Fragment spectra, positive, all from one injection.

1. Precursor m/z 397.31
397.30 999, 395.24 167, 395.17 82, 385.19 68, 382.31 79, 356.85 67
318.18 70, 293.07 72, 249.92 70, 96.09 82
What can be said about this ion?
Ion formula probably C20H42N2NaO4+. This ion alone may not settle the call. RT 3.1 min.

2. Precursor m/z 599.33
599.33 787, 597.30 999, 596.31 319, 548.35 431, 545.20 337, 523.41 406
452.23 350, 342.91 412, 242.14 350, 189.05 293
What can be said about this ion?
Ion formula probably C35H43N4O5+. This ion alone may not settle the call. RT 7.2 min.

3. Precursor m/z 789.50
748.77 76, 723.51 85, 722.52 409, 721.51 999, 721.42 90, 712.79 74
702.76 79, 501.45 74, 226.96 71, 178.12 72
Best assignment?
Ion formula probably C42H69N4O10+. This ion alone may not settle the call. RT 7.7 min.

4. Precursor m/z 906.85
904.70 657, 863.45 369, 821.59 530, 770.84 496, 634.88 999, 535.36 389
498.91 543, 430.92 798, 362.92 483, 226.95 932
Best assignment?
Ion formula probably C57H112NO6+. RT 9.9 min.

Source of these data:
Organism: Cyanobacteria
Instrument: maXis
Preparation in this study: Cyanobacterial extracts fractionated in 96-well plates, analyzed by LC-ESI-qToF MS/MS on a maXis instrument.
Sample metadata: method: LC-ESI-qToF MS/MS, maXis
Title: Cyanobacteria
MassIVE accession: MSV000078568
